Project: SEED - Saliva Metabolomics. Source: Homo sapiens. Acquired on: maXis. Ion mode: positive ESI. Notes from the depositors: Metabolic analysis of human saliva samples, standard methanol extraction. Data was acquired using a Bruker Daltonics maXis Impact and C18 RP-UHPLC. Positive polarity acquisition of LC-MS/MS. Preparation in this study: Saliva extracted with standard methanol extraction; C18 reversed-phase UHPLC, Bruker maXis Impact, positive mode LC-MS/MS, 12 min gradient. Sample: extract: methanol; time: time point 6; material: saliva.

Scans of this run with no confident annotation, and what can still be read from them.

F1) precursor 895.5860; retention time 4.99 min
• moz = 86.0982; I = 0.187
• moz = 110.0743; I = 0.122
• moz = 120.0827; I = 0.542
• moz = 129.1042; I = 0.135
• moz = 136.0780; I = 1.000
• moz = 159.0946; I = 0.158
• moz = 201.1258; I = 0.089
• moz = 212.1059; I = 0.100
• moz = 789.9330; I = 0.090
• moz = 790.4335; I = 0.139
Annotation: Low-mass fragments fit 129.1042 C6H13N2O+, 86.0982 C5H12N+. No confident formula. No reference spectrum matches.

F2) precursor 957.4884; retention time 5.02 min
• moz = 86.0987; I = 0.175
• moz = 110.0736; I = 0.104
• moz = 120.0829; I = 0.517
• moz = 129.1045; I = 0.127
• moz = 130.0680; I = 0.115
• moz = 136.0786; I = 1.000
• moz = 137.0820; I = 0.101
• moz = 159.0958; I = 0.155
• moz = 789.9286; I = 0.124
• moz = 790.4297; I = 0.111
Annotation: Low-mass fragments fit 129.1045 C6H13N2O+. No confident formula. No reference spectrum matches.

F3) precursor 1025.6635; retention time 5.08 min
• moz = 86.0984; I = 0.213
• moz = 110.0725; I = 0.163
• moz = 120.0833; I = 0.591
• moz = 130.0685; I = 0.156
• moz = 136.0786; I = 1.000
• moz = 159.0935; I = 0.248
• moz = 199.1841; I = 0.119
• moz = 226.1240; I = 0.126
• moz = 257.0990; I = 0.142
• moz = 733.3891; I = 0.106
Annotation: Low-mass fragments fit 86.0984 C5H12N+. No confident formula. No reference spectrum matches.

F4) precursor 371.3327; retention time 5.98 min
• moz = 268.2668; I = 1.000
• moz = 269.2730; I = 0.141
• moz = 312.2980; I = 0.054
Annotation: Tentative composition C21H43N2O3+. Estimated probability 0.77.
Fragment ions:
268.2668 C17H34NO+ (C4H9NO2 lost)

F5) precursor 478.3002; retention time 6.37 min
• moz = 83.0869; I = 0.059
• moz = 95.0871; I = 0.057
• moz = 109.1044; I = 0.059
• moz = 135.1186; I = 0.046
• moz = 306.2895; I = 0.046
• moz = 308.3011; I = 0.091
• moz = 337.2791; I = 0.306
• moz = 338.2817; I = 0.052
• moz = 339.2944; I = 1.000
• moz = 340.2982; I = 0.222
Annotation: Mass differences fit C2H8NO4P to 337.2791. Low-mass fragments fit 95.0871 C7H11+, 83.0869 C6H11+. No confident formula. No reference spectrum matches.

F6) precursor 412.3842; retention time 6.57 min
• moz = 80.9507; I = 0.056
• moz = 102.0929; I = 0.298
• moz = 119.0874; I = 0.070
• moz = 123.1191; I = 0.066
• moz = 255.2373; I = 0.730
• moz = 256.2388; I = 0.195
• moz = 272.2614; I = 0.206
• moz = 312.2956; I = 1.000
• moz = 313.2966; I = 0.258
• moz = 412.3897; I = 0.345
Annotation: Composition C25H50NO3+; not identified further. A better scan would help confirm this. Much of the strong signal is not assigned to this ion.

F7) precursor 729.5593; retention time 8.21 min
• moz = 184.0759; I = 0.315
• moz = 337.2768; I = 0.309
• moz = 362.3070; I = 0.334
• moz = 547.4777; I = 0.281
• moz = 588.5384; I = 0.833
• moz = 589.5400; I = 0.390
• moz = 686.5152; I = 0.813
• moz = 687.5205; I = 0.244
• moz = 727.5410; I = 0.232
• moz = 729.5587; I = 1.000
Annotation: Tentative composition C38H79N2NaO7P+. Likely class: Organic phosphoric acids and derivatives. Estimated probability 0.89.
Fragment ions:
588.5384 C36H71NNaO3+ (C2H8NO4P lost)
686.5152 C36H74NNaO7P+ (C2H5N lost)
729.5587 C38H79N2NaO7P+ (precursor)

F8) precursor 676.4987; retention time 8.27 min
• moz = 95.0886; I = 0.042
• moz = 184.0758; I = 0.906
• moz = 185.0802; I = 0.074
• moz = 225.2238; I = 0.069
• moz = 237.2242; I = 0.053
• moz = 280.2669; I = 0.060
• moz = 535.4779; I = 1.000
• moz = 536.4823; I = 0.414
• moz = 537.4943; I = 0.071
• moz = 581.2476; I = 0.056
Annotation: Composition C36H71NO8P+; not identified further. Likely class: Glycerophospholipids. A better scan would help confirm this. Estimated probability 0.95.
Fragment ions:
225.2238 C15H29O+
237.2242 C16H29O+
280.2669 C18H34NO+
535.4779 C34H63O4+ (C2H8NO4P lost)
537.4943 C34H65O4+ (C2H6NO4P lost)

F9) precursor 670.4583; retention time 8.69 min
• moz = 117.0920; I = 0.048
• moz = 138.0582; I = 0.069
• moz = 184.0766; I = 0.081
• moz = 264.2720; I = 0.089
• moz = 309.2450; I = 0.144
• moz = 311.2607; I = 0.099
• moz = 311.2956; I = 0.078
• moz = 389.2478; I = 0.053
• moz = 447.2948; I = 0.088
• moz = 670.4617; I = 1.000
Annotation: No confident formula. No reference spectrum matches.

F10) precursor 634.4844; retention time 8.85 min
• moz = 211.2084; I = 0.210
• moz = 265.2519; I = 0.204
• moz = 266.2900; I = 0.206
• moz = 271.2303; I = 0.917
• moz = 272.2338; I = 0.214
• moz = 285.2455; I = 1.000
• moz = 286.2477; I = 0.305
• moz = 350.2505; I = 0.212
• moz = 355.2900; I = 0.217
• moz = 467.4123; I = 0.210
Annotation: C34H69NO7P+; most likely C34H68NO7P as [M+H]+. No structure assigned. Estimated probability 0.93.
Fragment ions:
211.2084 C14H27O+
265.2519 C18H33O+
285.2455 C17H33O3+
350.2505 C17H37NO4P+
467.4123 C29H55O4+ (C5H14NO3P lost)

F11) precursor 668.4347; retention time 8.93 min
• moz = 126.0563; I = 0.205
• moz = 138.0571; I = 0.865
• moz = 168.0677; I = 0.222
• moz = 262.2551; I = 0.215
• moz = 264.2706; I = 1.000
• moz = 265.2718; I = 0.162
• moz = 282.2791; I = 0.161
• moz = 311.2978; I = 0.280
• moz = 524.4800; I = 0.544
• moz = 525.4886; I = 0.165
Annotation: No confident formula. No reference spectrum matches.

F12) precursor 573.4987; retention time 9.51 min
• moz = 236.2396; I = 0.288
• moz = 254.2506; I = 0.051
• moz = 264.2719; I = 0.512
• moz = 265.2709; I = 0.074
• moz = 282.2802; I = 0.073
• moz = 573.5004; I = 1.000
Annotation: Ranked ion formulas (unconfirmed): C36H65N2O3+ 0.24. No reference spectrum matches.

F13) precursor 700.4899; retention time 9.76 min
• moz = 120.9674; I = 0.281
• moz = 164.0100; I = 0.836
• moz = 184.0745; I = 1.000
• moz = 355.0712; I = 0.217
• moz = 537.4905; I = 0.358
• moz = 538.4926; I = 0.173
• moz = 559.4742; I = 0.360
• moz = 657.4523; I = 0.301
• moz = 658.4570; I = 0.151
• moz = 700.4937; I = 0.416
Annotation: Tentative composition C36H72NNaO8P+. Likely class: Glycerophospholipids. Estimated probability 0.74.
Fragment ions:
120.9674 C2H2O4P+
559.4742 C34H64NaO4+ (C2H8NO4P lost)
657.4523 C34H67NaO8P+ (C2H5N lost)
700.4937 C36H72NNaO8P+ (precursor)

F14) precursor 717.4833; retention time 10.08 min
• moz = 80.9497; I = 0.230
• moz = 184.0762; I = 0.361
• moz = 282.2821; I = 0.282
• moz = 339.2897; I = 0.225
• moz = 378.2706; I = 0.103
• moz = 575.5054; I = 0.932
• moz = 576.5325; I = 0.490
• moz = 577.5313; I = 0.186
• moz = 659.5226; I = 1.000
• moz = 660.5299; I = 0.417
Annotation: No confident formula. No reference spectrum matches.

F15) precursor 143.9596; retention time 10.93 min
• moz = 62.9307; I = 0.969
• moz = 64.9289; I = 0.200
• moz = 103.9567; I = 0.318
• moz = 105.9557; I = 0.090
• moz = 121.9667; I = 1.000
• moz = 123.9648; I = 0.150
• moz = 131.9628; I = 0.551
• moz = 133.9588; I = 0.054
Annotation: Reads as inorganic or metal-containing ion. Estimated probability 0.80.

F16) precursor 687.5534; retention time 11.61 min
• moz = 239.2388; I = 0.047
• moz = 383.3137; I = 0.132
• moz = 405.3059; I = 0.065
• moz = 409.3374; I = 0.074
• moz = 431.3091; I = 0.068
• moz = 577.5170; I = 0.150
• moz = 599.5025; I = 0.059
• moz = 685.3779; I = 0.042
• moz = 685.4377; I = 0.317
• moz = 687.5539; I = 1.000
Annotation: Composition C41H76NaO6+; not identified further.
